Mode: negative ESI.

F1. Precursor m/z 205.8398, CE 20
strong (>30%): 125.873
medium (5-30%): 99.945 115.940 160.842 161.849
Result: Likely inorganic or metal-containing ion. Estimated probability 0.80. Eluted at 19.7 min.

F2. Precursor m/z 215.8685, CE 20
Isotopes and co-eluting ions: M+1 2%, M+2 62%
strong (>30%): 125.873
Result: Likely inorganic or metal-containing ion. Estimated probability 0.80. Eluted at 19.7 min.

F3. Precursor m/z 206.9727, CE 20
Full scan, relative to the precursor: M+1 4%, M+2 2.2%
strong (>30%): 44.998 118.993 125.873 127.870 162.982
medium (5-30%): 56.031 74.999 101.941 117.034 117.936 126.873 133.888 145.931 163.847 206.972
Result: Likely inorganic or metal-containing ion. Estimated probability 0.80. Eluted at 19.7 min.

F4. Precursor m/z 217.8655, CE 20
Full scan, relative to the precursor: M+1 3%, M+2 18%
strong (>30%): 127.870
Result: Likely inorganic or metal-containing ion. This scan alone may not settle the call. Estimated probability 0.78. Eluted at 19.7 min.

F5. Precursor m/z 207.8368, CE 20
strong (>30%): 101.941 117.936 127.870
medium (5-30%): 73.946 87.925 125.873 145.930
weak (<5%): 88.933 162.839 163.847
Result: Likely inorganic or metal-containing ion. Estimated probability 0.80. The spectrum may be mixed. Eluted at 19.7 min.

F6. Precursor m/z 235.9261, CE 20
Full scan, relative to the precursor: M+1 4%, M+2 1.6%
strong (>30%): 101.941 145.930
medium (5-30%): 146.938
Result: Likely inorganic or metal-containing ion. Estimated probability 0.80. Eluted at 19.7 min.

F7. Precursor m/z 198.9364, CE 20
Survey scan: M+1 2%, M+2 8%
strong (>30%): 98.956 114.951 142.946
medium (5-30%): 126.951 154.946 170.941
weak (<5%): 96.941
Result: Likely inorganic or metal-containing ion. Estimated probability 0.80. Eluted at 19.7 min.

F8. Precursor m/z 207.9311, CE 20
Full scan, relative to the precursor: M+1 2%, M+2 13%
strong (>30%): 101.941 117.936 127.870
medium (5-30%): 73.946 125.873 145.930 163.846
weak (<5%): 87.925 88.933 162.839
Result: Likely inorganic or metal-containing ion. Estimated probability 0.80. Eluted at 19.7 min.

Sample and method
Source: Homo sapiens
Mass spectrometer: Thermo Orbitrap Fusion Lumos Tribrid
Preparation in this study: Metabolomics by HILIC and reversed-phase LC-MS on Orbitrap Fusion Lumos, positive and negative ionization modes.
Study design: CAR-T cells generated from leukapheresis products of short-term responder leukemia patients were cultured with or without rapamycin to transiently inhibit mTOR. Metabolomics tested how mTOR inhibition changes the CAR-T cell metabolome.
Sample metadata: health: leukemia, short-term responder to CD19 CAR T therapy; material: CAR-T cells; treatment: untreated control; method: reversed-phase negative mode
Data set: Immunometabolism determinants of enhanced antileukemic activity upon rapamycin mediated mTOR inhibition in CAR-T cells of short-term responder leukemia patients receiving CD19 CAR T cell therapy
